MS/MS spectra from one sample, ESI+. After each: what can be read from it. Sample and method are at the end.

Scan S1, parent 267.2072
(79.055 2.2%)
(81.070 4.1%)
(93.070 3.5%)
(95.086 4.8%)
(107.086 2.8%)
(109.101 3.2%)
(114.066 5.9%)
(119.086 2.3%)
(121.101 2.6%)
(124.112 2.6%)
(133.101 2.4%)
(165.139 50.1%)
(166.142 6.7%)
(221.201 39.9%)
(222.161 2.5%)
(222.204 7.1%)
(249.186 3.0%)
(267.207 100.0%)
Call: Precursor loses CH2O2 to 221.201. Fragments: 221.201 C14H25N2+, 165.139 C10H17N2+. C15H27N2O2+; most likely C15H26N2O2 as [M+H]+. No structure assigned. Eluted at 3.2 min.

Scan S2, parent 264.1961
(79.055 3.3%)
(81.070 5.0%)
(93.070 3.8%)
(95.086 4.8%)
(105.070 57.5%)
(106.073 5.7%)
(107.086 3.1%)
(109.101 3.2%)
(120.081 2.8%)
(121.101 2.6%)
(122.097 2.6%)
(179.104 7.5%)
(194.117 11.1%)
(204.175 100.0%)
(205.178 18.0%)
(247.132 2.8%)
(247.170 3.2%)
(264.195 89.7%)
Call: Precursor loses C2H4O2 to 204.175. Peaks explained: 204.175 C14H22N+, 194.117 C11H16NO2+, 105.070 C8H9+. C16H26NO2+; most likely C16H25NO2 as [M+H]+. No structure assigned. Eluted at 3.3 min.

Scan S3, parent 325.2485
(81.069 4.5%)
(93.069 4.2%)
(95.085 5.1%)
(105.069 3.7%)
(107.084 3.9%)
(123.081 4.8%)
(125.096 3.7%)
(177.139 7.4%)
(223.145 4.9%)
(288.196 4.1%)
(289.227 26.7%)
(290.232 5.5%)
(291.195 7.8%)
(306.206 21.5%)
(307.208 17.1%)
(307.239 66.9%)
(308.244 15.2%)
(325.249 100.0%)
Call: Precursor loses H2O to 307.239, 2 H2O to 289.227. Best ion formula, uncertain: C18H33N2O3+. This spectrum alone may not be enough to confirm it. Eluted at 3.1 min.

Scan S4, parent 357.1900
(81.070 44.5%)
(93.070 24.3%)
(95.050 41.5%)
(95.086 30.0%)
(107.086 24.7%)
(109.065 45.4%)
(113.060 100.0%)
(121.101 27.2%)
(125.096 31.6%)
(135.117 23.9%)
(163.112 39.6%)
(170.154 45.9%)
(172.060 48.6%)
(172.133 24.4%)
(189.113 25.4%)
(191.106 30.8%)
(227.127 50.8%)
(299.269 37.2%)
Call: By mass alone: 113.060 C6H9O2+, 109.065 C7H9O+, 95.086 C7H11+, 95.050 C6H7O+, 81.070 C6H9+. Eluted at 3.2 min.

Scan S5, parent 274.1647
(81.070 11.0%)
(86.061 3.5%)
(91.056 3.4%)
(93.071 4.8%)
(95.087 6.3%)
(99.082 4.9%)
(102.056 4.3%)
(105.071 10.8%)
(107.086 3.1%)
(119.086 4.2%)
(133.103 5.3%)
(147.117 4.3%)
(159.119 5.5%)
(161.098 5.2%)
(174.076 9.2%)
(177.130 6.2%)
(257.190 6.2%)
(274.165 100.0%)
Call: Best ion formula, uncertain: C13H24NO5+. This spectrum alone may not be enough to confirm it. Eluted at 3.2 min.

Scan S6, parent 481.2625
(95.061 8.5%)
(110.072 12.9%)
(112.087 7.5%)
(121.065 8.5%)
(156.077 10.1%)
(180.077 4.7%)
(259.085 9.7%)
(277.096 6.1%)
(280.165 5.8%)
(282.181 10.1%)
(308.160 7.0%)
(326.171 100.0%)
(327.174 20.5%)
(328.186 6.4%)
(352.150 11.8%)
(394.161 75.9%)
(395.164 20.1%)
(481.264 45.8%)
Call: By mass alone: 156.077 C6H10N3O2+, 121.065 C8H9O+, 112.087 C5H10N3+, 110.072 C5H8N3+, 95.061 C5H7N2+. Eluted at 3.2 min.

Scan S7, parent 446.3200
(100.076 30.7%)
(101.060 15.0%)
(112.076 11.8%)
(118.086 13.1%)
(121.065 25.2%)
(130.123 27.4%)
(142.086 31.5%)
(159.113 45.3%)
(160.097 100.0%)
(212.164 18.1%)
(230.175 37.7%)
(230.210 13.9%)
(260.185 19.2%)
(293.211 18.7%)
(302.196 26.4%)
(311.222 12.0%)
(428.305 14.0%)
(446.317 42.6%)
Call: By mass alone: 130.123 C7H16NO+, 121.065 C8H9O+, 118.086 C5H12NO2+, 101.060 C5H9O2+, 100.076 C5H10NO+. Eluted at 3.2 min.

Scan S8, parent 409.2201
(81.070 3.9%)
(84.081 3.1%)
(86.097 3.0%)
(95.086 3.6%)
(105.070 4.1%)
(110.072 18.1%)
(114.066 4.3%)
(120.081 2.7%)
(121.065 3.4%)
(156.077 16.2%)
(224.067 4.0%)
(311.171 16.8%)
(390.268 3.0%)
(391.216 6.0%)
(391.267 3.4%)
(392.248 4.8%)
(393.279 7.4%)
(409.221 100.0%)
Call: By mass alone: 156.077 C6H10N3O2+, 114.066 C4H8N3O+, 110.072 C5H8N3+, 105.070 C8H9+, 81.070 C6H9+. Eluted at 3.2 min.

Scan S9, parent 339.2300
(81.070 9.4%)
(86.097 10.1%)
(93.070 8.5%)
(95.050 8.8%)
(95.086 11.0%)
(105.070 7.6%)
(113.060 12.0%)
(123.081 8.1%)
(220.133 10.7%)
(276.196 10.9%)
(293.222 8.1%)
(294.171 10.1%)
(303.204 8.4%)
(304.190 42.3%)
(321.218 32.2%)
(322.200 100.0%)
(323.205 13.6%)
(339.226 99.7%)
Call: By mass alone: 113.060 C6H9O2+, 95.086 C7H11+, 95.050 C6H7O+, 86.097 C5H12N+, 81.070 C6H9+. Eluted at 3.2 min.

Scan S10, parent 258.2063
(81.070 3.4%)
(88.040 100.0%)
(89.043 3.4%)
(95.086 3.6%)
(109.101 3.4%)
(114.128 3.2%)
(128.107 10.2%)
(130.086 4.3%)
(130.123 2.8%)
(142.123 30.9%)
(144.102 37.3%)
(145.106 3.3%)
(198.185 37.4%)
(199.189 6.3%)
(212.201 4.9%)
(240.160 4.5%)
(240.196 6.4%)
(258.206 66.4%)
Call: Precursor loses C2H4O2 to 198.185. Best ion formula, uncertain: C14H28NO3+. This scan alone may not settle the call. Eluted at 3.1 min.

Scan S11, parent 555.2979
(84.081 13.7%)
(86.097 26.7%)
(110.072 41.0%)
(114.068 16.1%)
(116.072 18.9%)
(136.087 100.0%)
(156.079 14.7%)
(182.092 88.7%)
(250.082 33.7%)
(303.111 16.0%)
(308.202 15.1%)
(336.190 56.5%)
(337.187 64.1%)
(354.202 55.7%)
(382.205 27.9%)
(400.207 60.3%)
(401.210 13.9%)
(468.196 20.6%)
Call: By mass alone: 136.087 C7H10N3+, 110.072 C5H8N3+, 86.097 C5H12N+, 84.081 C5H10N+. Eluted at 3.1 min.

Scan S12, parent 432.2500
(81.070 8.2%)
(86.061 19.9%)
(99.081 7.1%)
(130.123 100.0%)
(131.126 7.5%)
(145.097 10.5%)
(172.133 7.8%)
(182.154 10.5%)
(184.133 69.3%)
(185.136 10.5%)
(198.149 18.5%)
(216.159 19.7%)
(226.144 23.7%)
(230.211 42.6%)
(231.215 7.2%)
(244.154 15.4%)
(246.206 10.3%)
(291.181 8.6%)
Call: By mass alone: 145.097 C6H13N2O2+, 130.123 C7H16NO+, 99.081 C6H11O+, 86.061 C4H8NO+, 81.070 C6H9+. Eluted at 3.1 min.

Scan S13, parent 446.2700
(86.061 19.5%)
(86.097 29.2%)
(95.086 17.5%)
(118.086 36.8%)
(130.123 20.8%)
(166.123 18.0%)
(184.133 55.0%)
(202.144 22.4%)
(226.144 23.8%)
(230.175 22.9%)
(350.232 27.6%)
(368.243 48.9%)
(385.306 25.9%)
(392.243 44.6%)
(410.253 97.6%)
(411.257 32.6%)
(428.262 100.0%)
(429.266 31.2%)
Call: By mass alone: 130.123 C7H16NO+, 118.086 C5H12NO2+, 95.086 C7H11+, 86.097 C5H12N+, 86.061 C4H8NO+. Eluted at 3.1 min.

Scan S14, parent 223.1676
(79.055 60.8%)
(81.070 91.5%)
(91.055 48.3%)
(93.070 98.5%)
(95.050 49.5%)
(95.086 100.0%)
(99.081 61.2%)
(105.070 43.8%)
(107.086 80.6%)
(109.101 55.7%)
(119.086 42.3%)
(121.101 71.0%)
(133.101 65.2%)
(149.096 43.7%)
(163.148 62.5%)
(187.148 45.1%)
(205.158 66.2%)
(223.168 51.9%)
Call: Precursor loses H2O to 205.158. By mass alone: 163.148 C12H19+, 149.096 C10H13O+, 119.086 C9H11+, 109.101 C8H13+, 99.081 C6H11O+. Eluted at 3.2 min.

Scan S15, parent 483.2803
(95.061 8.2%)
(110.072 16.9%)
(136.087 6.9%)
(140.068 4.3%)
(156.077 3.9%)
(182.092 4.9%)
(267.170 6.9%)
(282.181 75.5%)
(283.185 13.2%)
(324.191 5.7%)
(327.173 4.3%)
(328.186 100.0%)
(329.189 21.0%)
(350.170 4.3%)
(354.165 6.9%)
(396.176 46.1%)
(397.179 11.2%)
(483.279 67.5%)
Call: By mass alone: 136.087 C7H10N3+, 110.072 C5H8N3+, 95.061 C5H7N2+. Eluted at 3.2 min.

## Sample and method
Study organism: Homo sapiens
Mass spectrometer: Q Exactive
Preparation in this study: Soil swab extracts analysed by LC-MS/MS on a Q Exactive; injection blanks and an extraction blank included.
Sample metadata: setting: pine forest; time: 18 days since placement; health: post rupture; treatment: corpse decomposition; material: soil beneath corpse left hip
Dataset: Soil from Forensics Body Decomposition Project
